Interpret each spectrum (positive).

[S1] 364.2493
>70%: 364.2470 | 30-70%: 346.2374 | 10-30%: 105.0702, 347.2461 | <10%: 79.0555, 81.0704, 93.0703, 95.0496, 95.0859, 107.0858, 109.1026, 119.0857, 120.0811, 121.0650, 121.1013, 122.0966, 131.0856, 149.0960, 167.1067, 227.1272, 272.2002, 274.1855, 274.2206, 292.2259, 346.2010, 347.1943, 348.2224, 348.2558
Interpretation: Ion formula probably C21H34NO4+. Eluted at 3.6 min.
Peaks:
81.0704 C6H9+
93.0703 C7H9+
95.0496 C6H7O+
95.0859 C7H11+
105.0702 C8H9+
107.0858 C8H11+
119.0857 C9H11+
120.0811 C8H10N+
121.0650 C8H9O+
122.0966 C8H12N+
131.0856 C10H11+
149.0960 C10H13O+
167.1067 C10H15O2+
227.1272 C12H19O4+
272.2002 C18H26NO+
346.2374 C21H32NO3+
347.2461 C21H33NO3+•
364.2470 C21H34NO4+ (precursor)

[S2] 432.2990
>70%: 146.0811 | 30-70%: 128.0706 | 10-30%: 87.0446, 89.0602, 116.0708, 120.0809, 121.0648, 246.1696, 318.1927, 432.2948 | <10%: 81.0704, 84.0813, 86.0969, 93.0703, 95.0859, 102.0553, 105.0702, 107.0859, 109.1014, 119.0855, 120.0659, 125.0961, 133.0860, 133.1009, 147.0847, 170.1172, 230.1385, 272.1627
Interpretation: Small ions: 146.0811 C6H12NO3+, 133.0860 C6H13O3+, 128.0706 C6H10NO2+, 121.0648 C8H9O+, 120.0809 C8H10N+, 120.0659 C4H10NO3+, 116.0708 C5H10NO2+, 109.1014 C8H13+, 95.0859 C7H11+, 93.0703 C7H9+, 89.0602 C4H9O2+, 87.0446 C4H7O2+, 86.0969 C5H12N+, 81.0704 C6H9+. No formula scored well. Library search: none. Eluted at 3.6 min.

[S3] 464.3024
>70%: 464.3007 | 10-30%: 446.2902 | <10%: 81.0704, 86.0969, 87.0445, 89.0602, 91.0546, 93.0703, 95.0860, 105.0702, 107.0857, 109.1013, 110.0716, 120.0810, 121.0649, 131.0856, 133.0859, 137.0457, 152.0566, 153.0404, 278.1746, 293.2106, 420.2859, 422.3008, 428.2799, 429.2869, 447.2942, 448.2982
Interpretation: Small ions: 131.0856 C10H11+, 121.0649 C8H9O+, 120.0810 C8H10N+, 110.0716 C5H8N3+, 109.1013 C8H13+, 107.0857 C8H11+, 105.0702 C8H9+, 95.0860 C7H11+, 93.0703 C7H9+, 91.0546 C7H7+, 89.0602 C4H9O2+, 87.0445 C4H7O2+, 86.0969 C5H12N+, 81.0704 C6H9+. Often a marker: 89.0602 (polyethylene glycol unit); isomers are possible. No formula scored well. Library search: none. Eluted at 3.6 min.

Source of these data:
Source: Homo sapiens
Instrument: Q Exactive
Study design: Skin swabs from the left hip of two human corpses were collected at multiple time points during a forensic decomposition study. The design follows days since placement and the transition before and after body rupture.
Preparation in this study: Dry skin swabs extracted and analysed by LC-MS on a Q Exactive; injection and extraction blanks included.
Sample metadata: time: 18 days since placement; material: skin swab, left hip (dry swab); clinical group: post rupture
Dataset: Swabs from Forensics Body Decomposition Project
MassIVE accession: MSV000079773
